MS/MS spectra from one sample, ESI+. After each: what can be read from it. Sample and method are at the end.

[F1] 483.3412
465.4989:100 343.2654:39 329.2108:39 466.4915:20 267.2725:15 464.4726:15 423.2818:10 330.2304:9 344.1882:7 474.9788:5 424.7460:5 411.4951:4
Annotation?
The ion is C29H48NaO4+. A better scan would help confirm this. tR 47.7 min.

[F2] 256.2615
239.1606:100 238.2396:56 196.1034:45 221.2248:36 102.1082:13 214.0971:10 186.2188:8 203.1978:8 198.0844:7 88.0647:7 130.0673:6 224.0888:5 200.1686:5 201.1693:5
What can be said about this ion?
Ion formula probably C16H34NO+. Much of the strong signal is not assigned to this ion. tR 47.8 min.

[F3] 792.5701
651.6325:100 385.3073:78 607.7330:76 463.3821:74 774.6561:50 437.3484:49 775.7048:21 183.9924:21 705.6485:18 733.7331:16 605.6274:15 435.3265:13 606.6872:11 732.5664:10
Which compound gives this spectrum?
Ion formula probably C42H83NO10P+. tR 47.8 min.

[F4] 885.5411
625.6097:100[C40H81O4+] 341.3736:10 657.4757:8 624.8641:6 867.7780:6 631.4073:5[C35H61NaO6P+] 825.6183:4 723.6194:3 798.7255:3 800.7305:3 626.5056:3 658.5964:2 285.2055:2 866.9537:2
What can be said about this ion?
Likely the lipid PI 36:2 (C45H83O13P, [M+Na]+). tR 47.9 min.

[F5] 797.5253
339.2883:100[C21H39O3+] 459.2463:75[C21H41NaO7P+] 120.9657:26 361.2703:13[C21H38NaO3+] 195.0023:5[C3H9NaO6P+] 184.0727:4 441.2359:3
What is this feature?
Ion formula probably C42H79NaO10P+. tR 48.0 min.

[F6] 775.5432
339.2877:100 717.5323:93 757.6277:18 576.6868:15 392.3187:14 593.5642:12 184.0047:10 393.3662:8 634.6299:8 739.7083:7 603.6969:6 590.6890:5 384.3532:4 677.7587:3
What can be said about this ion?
Likely formula C42H79O10P ([M+H]+, ion C42H80O10P+). tR 48.2 min.

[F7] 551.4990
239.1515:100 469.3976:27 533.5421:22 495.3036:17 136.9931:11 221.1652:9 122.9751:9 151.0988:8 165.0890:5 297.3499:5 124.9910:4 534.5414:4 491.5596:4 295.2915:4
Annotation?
The ion is C35H67O4+. A better scan would help confirm this. tR 48.2 min.

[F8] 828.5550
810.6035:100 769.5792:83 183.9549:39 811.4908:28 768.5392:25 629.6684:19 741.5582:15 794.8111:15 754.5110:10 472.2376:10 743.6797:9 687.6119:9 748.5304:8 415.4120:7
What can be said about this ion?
Ion formula probably C41H83NO13P+. This ion alone may not settle the call. Much of the strong signal is not assigned to this ion. tR 48.4 min.

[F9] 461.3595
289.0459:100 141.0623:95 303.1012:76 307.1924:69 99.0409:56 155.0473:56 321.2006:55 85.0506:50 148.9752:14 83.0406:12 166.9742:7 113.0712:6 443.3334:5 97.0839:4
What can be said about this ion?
Ion formula probably C29H49O4+. A better scan would help confirm this. Much of the strong signal is not assigned to this ion. tR 48.4 min.

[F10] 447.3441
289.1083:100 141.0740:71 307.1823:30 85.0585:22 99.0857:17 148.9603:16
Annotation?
Ion formula probably C28H47O4+. Much of the strong signal is not assigned to this ion. tR 48.6 min.

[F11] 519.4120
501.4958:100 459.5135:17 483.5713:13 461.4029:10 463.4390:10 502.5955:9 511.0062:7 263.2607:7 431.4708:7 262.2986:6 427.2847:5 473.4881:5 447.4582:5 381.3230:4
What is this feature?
Ion formula probably C31H55N2O4+. A better scan would help confirm this. tR 48.6 min.

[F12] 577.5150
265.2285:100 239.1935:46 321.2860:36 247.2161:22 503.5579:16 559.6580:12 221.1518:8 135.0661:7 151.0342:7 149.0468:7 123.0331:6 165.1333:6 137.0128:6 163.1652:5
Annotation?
The ion is C37H69O4+. A better scan would help confirm this. tR 48.6 min.

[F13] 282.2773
282.2783:100[precursor] 247.2415:37[C18H31+ (loss of H2O + NH3)] 265.2521:32[C18H33O+ (loss of NH3)] 97.1007:13[C7H13+] 135.1165:11[C10H15+] 114.0910:11[C6H12NO+] 149.1322:10[C11H17+] 111.1164:10[C8H15+] 128.1067:9[C7H14NO+] 95.0851:8[C7H11+] 109.1008:7[C8H13+] 163.1478:7 121.1008:7[C9H13+] 142.1224:6[C8H16NO+]
Which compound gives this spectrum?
Tentatively the lipid FA 18:1 amide (C18H35NO, [M+H]+). tR 48.7 min.

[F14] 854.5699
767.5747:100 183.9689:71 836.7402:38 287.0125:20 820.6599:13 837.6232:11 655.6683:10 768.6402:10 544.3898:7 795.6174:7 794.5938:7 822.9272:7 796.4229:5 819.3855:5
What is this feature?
Tentatively the lipid PI 34:1 (C43H81O13P, [M+NH4]+). tR 48.7 min.

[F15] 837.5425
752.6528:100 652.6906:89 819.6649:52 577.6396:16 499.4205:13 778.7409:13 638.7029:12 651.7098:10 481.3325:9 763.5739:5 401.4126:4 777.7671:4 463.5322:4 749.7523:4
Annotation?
Ion formula probably C43H82O13P+. This ion alone may not settle the call. Much of the strong signal is not assigned to this ion. tR 48.8 min.

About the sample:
Sample origin: Homo sapiens
Mass spectrometer: LTQ Orbitrap Velos
Sample: material: Calu-3 2B4 cells; time: 7 hours; treatment: MERS-CoV delta16 mutant infection; method: lipidomics, positive mode
Title: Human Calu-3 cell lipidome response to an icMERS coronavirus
